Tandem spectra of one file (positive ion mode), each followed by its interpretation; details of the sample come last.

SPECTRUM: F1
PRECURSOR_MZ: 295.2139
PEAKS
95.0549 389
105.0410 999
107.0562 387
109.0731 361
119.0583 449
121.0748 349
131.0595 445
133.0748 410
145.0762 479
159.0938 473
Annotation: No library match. No confident formula. Small ions: 145.0762 C9H9N2+. tR 233 s.

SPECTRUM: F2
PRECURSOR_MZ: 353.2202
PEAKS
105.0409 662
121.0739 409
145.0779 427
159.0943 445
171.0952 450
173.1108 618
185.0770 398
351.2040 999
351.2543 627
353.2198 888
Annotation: Tentative composition C20H30N2NaO2+. A better scan would help confirm this. Much of the strong signal is not assigned to this ion. tR 232 s.

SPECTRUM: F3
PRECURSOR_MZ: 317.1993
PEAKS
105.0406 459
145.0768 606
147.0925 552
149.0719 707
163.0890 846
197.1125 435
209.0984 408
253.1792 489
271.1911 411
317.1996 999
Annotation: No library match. No confident formula. tR 223 s.

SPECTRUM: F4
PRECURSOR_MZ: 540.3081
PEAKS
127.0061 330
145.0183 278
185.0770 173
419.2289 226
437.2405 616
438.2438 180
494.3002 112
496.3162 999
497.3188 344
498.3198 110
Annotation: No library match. No confident formula. Losses from the precursor: CO2 to 496.3162, CH2O2 to 494.3002. tR 221 s.

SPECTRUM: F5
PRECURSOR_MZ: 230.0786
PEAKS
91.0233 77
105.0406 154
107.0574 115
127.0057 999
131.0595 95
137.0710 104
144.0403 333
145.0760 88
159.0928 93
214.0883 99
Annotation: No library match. No confident formula. Small ions: 137.0710 C7H9N2O+. tR 215 s.

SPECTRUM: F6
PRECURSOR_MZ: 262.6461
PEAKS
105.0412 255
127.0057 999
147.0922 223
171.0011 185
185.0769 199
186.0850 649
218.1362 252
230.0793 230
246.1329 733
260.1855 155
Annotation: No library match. No confident formula. tR 220 s.

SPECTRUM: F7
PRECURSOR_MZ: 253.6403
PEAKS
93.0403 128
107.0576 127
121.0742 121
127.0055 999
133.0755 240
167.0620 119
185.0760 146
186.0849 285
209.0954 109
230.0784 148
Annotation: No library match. No confident formula. tR 230 s.

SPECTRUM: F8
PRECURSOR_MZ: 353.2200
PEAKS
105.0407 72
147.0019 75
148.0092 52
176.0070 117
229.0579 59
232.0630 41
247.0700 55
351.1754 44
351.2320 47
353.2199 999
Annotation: Tentative composition C20H30N2NaO2+. A better scan would help confirm this. tR 231 s.

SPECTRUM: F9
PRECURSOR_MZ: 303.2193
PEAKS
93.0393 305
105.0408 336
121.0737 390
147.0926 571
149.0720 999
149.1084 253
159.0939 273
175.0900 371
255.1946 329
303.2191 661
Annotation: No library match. No confident formula. tR 225 s.

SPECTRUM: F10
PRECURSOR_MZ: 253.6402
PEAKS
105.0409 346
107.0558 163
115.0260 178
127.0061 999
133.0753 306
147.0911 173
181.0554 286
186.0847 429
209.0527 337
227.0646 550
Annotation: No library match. No confident formula. tR 226 s.

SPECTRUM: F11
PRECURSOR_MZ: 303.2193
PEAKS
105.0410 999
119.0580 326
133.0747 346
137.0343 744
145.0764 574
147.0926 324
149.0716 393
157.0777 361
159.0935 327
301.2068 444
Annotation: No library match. No confident formula. Small ions: 145.0764 C9H9N2+. tR 227 s.

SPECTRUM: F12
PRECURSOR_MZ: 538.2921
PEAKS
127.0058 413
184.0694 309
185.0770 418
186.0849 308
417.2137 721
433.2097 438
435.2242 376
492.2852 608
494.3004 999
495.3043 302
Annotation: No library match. No confident formula. Losses from the precursor: CO2 to 494.3004, CH2O2 to 492.2852. tR 215 s.

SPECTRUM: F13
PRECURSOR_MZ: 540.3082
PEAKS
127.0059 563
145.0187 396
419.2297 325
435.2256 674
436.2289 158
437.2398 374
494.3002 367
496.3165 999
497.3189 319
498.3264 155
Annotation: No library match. No confident formula. Losses from the precursor: CO2 to 496.3165, CH2O2 to 494.3002. tR 224 s.

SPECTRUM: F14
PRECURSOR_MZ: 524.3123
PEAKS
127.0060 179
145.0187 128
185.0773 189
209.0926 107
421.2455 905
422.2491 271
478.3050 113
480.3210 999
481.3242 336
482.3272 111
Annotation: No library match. No confident formula. Losses from the precursor: CO2 to 480.3210, CH2O2 to 478.3050. tR 224 s.

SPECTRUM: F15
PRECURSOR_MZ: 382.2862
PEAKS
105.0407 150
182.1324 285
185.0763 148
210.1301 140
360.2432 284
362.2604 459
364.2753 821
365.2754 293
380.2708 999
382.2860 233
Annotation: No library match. Tentative formulas, best first: C24H36N3O+ (37% of fragment height). The first would be C24H35N3O as [M+H]+. Losses from the precursor: H2O to 364.2753. tR 214 s.

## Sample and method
Sample origin: Clitocybe nebularis
MS platform: impact HD
Sample metadata: setting: wild collected, mushroom festival, rural; material: mushroom fruiting body tissue; extract: methanol
Study: Mount Pisgah Mushrooms 2019 Samples
